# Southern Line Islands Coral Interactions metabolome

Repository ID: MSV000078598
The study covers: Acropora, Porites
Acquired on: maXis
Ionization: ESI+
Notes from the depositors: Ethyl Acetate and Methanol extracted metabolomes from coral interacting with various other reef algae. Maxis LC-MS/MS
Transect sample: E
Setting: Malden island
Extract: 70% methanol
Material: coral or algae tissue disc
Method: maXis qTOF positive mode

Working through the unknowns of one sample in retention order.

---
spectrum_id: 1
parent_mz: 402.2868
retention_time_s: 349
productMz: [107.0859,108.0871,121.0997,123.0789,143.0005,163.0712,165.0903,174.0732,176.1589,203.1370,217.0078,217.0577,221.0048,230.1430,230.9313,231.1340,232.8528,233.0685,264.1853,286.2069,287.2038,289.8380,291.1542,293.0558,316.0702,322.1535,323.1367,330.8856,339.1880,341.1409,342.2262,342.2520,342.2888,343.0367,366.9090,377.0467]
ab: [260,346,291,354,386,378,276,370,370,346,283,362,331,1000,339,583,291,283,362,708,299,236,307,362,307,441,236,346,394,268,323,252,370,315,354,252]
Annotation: Tentative composition C21H40NO6+. A better scan would help confirm this. Much of the strong signal is not assigned to this ion.

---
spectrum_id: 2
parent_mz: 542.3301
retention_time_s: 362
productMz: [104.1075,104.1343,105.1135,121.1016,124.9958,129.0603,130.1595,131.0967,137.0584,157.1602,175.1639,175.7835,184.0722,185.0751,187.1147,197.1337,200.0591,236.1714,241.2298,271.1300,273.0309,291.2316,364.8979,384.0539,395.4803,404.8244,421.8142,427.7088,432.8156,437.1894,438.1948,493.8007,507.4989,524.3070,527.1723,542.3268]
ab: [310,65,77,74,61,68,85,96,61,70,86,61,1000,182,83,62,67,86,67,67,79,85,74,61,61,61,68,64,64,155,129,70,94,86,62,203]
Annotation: Tentative composition C28H49NO7P+. A better scan would help confirm this. Estimated probability 0.78.
Peaks:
  m/z 104.1075 C5H14NO+
  m/z 121.1016 C9H13+
  m/z 130.1595 C8H20N+
  m/z 137.0584 C8H9O2+
  m/z 157.1602 C10H21O+
  m/z 184.0722 C5H15NO4P+
  m/z 197.1337 C15H17+
  m/z 291.2316 C19H31O2+
  m/z 542.3268 precursor

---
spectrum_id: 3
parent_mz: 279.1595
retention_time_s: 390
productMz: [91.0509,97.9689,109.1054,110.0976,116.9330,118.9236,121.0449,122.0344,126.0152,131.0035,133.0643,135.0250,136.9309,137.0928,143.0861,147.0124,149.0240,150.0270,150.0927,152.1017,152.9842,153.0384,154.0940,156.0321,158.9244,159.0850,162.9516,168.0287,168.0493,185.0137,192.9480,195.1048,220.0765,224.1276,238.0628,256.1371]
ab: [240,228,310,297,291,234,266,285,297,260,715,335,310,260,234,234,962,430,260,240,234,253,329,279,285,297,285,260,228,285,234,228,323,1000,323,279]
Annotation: Tentative composition C16H23O4+. A better scan would help confirm this. Much of the strong signal is not assigned to this ion.

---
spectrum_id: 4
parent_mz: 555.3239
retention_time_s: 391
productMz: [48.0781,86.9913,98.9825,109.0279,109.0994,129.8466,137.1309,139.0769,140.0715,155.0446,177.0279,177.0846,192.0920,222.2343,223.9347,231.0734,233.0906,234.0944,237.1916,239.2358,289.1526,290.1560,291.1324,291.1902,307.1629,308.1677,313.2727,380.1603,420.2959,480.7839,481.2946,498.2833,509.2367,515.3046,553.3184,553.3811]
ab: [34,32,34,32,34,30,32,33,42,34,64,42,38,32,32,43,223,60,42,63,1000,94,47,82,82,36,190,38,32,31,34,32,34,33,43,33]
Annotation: Tentative composition C24H54NaO8P2+. A better scan would help confirm this. Estimated probability 0.89.
Peaks:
  m/z 177.0279 C4H11NaO4P+
  m/z 233.0906 C8H19NaO4P+
  m/z 239.2358 C16H31O+
  m/z 289.1526 C12H27NaO4P+
  m/z 307.1629 C12H29NaO5P+
  m/z 313.2727 C19H37O3+

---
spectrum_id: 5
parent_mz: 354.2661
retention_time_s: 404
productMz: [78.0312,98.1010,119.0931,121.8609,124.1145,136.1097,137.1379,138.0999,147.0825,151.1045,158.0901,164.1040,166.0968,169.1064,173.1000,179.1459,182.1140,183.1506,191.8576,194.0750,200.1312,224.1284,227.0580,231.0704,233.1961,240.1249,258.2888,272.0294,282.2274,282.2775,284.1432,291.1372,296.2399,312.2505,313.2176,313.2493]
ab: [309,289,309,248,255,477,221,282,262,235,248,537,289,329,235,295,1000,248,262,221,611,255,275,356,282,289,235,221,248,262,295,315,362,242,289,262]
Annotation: Tentative composition C20H36NO4+. A better scan would help confirm this. Much of the strong signal is not assigned to this ion.

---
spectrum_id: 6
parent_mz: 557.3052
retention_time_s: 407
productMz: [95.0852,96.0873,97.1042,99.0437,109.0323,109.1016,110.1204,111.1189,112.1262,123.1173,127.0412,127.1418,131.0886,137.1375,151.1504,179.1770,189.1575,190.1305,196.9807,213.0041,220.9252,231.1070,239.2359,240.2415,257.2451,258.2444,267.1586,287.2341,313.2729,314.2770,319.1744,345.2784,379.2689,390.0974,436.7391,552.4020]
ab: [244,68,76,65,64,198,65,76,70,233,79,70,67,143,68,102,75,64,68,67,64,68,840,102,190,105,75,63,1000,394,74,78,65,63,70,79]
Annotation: Tentative composition C25H49O11S+. This ion alone may not settle the call. Estimated probability 0.51.
Peaks:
  m/z 95.0852 C7H11+
  m/z 99.0437 C5H7O2+
  m/z 109.0323 C3H9O2S+
  m/z 109.1016 C8H13+
  m/z 123.1173 C9H15+
  m/z 131.0886 C7H15S+
  m/z 220.9252 CHO11S+
  m/z 231.1070 C11H19O3S+
  m/z 239.2359 C16H31O+
  m/z 257.2451 C16H33O2+
  m/z 267.1586 C15H23O4+
  m/z 287.2341 C20H31O+
  m/z 313.2729 C19H37O3+
  m/z 319.1744 C15H27O7+

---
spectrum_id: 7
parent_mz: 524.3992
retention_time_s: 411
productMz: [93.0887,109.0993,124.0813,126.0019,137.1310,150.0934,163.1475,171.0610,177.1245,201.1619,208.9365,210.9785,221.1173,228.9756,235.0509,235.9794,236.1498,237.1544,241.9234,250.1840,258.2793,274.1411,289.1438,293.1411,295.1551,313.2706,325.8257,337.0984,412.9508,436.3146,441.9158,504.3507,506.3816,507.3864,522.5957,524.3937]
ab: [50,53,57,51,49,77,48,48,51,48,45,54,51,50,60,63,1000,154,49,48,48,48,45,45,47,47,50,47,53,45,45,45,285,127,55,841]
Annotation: Tentative composition C30H54NO6+. A better scan would help confirm this. Estimated probability 0.77.
Peaks:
  m/z 109.0993 C8H13+
  m/z 126.0019 CH4NO6+
  m/z 137.1310 C10H17+
  m/z 163.1475 C12H19+
  m/z 201.1619 C15H21+
  m/z 221.1173 C13H17O3+
  m/z 236.1498 C10H22NO5+
  m/z 258.2793 C16H36NO+
  m/z 295.1551 C16H23O5+
  m/z 313.2706 C19H37O3+
  m/z 506.3816 C30H52NO5+
  m/z 524.3937 precursor

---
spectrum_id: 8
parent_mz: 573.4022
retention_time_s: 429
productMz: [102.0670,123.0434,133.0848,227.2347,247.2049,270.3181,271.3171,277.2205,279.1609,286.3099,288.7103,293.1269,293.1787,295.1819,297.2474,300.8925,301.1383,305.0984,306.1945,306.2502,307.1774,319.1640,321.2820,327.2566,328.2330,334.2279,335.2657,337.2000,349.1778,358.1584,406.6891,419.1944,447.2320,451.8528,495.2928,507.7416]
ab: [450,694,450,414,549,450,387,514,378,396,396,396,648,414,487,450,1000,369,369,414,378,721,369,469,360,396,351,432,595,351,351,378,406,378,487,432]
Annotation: Tentative composition C31H57O9+. This ion alone may not settle the call. Much of the strong signal is not assigned to this ion.

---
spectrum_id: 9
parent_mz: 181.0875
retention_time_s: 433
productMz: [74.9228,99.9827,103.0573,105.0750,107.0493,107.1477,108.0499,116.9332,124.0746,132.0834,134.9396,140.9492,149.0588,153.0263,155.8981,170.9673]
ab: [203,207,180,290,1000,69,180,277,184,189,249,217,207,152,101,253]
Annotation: Composition C10H13O3+; not identified further. A better scan would help confirm this. Much of the strong signal is not assigned to this ion.

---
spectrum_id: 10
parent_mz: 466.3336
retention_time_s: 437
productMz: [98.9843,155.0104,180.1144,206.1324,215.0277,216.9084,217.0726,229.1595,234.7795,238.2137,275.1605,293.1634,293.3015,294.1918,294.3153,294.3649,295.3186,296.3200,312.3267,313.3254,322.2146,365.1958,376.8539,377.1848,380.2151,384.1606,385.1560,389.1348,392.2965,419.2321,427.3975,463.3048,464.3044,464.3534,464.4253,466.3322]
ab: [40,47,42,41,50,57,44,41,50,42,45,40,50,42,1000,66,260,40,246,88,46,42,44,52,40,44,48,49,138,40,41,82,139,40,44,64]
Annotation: Tentative composition C23H49NO6P+. Estimated probability 0.82.
Peaks:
  m/z 98.9843 H4O4P+
  m/z 155.0104 C3H8O5P+
  m/z 229.1595 C16H21O+
  m/z 238.2137 C15H28NO+
  m/z 294.3153 C20H40N+
  m/z 312.3267 C20H42NO+
  m/z 322.2146 C15H33NO4P+
  m/z 380.2151 C17H35NO6P+
  m/z 466.3322 precursor

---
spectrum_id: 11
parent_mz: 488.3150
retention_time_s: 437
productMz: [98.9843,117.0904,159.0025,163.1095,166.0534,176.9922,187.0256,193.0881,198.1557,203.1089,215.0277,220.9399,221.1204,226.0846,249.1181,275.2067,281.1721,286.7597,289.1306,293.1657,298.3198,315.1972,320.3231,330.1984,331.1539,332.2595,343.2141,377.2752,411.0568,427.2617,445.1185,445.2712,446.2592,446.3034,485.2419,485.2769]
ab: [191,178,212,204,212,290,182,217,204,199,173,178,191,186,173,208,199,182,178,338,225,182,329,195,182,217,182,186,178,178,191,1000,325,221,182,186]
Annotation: Tentative composition C23H48NNaO6P+. This ion alone may not settle the call.

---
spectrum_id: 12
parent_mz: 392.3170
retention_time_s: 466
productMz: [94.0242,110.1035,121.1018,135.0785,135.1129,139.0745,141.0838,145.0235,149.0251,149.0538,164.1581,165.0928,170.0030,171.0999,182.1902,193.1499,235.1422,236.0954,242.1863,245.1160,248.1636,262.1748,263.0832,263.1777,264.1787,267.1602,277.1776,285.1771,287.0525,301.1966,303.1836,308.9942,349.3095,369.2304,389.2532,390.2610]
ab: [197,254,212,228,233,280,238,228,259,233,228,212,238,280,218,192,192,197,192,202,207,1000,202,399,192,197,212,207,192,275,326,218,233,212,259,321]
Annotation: Tentative composition C24H42NO3+. Much of the strong signal is not assigned to this ion.

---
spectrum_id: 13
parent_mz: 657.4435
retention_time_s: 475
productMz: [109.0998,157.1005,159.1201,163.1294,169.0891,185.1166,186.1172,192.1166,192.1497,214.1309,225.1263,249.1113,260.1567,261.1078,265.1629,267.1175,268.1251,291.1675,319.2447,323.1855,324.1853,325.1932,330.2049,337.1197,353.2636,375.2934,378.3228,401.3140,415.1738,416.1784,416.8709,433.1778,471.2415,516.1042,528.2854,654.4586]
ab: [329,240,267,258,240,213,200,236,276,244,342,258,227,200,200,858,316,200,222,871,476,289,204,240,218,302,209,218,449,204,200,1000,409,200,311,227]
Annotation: Tentative composition C39H61O8+. A better scan would help confirm this. Estimated probability 0.55.
Candidates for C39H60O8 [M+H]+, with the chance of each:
  CC(C)(C)c1cc(CCC(=O)OCC(CO)(CO)COC(=O)CCc2cc(C(C)(C)C)c(O)c(C(C)(C)C)c2)cc(C(C)(C)C)c1O 0.34
  CC(C)(C)c1cc(CCC(=O)OCC(C)(COC(=O)CCc2cc(C(C)(C)C)c(O)c(C(C)(C)C)c2)C(O)O)cc(C(C)(C)C)c1O 0.04
  other 0.62
Peaks:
  m/z 109.0998 C8H13+
  m/z 157.1005 C12H13+
  m/z 185.1166 C10H17O3+
  m/z 225.1263 C16H17O+
  m/z 249.1113 C14H17O4+
  m/z 265.1629 C12H25O6+
  m/z 267.1175 C21H15+
  m/z 323.1855 C18H27O5+
  m/z 325.1932 C25H25+
  m/z 337.1197 C24H17O2+
  m/z 375.2934 C24H39O3+
  m/z 415.1738 C23H27O7+
  m/z 471.2415 C27H35O7+

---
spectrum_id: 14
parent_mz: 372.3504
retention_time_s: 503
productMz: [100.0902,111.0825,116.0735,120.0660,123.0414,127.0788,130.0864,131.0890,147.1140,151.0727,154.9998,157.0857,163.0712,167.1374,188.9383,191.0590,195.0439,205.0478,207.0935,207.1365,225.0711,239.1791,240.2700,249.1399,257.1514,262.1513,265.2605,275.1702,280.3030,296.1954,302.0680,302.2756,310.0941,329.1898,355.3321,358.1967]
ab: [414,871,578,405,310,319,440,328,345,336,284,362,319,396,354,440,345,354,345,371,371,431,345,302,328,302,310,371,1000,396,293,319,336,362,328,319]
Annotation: Tentative composition C22H46NO3+. A better scan would help confirm this. Much of the strong signal is not assigned to this ion.

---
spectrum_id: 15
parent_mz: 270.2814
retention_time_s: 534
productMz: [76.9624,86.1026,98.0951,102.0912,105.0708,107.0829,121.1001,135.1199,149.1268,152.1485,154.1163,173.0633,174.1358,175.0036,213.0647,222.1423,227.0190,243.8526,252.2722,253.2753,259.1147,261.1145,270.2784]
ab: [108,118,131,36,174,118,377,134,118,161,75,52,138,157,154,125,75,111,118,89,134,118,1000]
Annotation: Tentative composition C17H36NO+. A better scan would help confirm this.

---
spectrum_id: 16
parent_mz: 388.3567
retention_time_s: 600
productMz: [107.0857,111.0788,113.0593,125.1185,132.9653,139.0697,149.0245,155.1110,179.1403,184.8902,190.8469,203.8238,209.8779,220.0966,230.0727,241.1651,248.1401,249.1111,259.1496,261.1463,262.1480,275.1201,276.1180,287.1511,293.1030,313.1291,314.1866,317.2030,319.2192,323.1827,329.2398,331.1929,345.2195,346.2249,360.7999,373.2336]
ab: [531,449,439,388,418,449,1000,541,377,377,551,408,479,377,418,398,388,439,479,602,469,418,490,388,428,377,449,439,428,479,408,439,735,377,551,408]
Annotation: Tentative composition C24H47NNaO+. This ion alone may not settle the call. Much of the strong signal is not assigned to this ion.
